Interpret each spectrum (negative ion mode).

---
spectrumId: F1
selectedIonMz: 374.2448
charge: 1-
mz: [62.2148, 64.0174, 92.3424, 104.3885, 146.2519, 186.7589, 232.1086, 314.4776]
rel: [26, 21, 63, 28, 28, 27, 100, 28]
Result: Tentative composition C21H32N3O3-. Another ion of the same compound would help confirm this. Much of the strong signal is not assigned to this ion. RT = 384 s CE 60.

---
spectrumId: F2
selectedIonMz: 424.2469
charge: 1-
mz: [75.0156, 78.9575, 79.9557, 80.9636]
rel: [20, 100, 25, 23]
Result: Tentative composition C19H39NO7P-. Much of the strong signal is not assigned to this ion. RT = 385 s CE 60.

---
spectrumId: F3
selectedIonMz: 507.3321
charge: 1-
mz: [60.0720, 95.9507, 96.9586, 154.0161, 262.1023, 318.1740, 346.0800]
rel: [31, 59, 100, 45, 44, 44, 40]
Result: Tentative composition C29H47O7-. Another ion of the same compound would help confirm this. Much of the strong signal is not assigned to this ion. RT = 386 s CE 60.

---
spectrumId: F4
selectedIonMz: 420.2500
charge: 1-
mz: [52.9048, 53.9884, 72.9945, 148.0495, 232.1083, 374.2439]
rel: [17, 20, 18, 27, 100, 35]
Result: Tentative composition C22H34N3O5-. A better scan would help confirm this. Estimated probability 0.88. RT = 386 s CE 60.

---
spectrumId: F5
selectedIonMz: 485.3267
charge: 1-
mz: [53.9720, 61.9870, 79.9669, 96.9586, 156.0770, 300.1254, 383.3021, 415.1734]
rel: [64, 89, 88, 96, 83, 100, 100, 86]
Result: Tentative composition C30H45O5-. A better scan would help confirm this. Much of the strong signal is not assigned to this ion. RT = 388 s CE 60.

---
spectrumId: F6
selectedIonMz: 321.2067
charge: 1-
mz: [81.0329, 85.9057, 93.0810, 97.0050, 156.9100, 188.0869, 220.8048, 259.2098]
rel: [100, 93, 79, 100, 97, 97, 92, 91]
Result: Tentative composition C19H29O4-. Much of the strong signal is not assigned to this ion. RT = 388 s CE 60.

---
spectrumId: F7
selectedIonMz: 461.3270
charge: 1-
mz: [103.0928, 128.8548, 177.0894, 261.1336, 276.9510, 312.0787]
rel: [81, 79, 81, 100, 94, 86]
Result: Tentative composition C28H45O5-. A better scan would help confirm this. Much of the strong signal is not assigned to this ion. RT = 388 s CE 60.

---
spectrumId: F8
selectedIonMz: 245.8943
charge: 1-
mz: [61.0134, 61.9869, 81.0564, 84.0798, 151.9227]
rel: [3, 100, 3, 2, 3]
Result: Likely inorganic or metal-containing ion. Estimated probability 0.65. RT = 390 s CE 60.

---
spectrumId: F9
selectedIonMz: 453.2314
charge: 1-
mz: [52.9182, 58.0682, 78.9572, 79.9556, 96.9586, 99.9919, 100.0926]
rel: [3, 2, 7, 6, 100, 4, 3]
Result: Tentative composition C24H37O6S-. A better scan would help confirm this. RT = 392 s CE 60.

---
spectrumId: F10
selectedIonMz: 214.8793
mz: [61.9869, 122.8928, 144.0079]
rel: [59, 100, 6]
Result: Likely inorganic or metal-containing ion. A better scan would help confirm this. Estimated probability 0.77. RT = 394 s CE 60.

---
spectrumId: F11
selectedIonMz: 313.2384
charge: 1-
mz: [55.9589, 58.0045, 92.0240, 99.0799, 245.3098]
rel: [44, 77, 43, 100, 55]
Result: Composition C18H33O4-; not identified further. Much of the strong signal is not assigned to this ion. RT = 396 s CE 60.

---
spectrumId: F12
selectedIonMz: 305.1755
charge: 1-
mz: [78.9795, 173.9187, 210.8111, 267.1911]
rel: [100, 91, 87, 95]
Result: Tentative composition C18H25O4-. Much of the strong signal is not assigned to this ion. RT = 397 s CE 60.

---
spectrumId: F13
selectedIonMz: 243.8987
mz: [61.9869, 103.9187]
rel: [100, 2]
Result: Likely inorganic or metal-containing ion. A better scan would help confirm this. Estimated probability 0.78. RT = 397 s CE 60.

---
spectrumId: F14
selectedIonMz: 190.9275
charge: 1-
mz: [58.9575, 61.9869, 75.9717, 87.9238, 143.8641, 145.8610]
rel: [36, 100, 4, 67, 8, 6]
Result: Likely inorganic or metal-containing ion. Estimated probability 0.80. RT = 398 s CE 60.

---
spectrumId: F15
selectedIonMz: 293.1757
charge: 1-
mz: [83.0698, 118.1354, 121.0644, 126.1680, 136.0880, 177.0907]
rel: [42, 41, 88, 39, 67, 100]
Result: Tentative composition C17H25O4-. RT = 399 s CE 60.

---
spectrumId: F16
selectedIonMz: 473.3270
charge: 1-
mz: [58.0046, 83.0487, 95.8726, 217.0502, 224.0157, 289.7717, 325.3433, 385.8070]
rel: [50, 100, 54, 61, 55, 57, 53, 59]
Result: Tentative composition C29H45O5-. A better scan would help confirm this. Much of the strong signal is not assigned to this ion. RT = 401 s CE 60.

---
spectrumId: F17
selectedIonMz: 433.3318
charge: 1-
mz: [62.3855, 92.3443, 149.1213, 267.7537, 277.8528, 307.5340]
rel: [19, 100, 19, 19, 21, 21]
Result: Tentative composition C27H45O4-. A better scan would help confirm this. Much of the strong signal is not assigned to this ion. RT = 401 s CE 60.

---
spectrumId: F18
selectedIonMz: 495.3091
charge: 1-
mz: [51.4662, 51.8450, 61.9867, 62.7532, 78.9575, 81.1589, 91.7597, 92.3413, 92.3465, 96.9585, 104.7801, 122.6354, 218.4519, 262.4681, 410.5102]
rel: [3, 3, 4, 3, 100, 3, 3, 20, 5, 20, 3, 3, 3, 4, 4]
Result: Tentative composition C29H44NaO5-. Another ion of the same compound would help confirm this. Much of the strong signal is not assigned to this ion. RT = 403 s CE 60.

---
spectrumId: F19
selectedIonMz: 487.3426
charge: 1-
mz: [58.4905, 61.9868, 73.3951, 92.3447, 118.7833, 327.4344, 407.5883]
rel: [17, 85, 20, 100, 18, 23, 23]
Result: Tentative composition C30H47O5-. A better scan would help confirm this. Much of the strong signal is not assigned to this ion. RT = 405 s CE 60.

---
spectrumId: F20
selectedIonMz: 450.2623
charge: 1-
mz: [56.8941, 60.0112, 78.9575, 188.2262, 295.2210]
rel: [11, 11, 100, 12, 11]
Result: Tentative composition C21H41NO7P-. Much of the strong signal is not assigned to this ion. RT = 407 s CE 60.

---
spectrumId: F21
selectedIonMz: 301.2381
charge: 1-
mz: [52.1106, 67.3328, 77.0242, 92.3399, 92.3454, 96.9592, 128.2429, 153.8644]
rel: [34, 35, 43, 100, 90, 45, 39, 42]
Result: Composition C17H33O4-; not identified further. Much of the strong signal is not assigned to this ion. RT = 407 s CE 60.

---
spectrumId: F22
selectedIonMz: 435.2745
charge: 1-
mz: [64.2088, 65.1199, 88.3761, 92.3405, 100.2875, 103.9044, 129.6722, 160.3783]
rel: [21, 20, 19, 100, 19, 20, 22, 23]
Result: Composition C25H39O6-; not identified further. A better scan would help confirm this. Much of the strong signal is not assigned to this ion. RT = 407 s CE 60.

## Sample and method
Species: Rattus norvegicus
Mass spectrometer: Thermo Q Exactive Orbitrap
Time: 2 weeks
Dose: 0.315 g/kg body weight
Health: CCl4-induced liver fibrosis
Material: feces
Treatment: Rhododendron molle extract
Sample: chromatography: Reversed phase; ACQUITY UPLC HSS T3 (100 x 2.1mm, 1.8um)
Project: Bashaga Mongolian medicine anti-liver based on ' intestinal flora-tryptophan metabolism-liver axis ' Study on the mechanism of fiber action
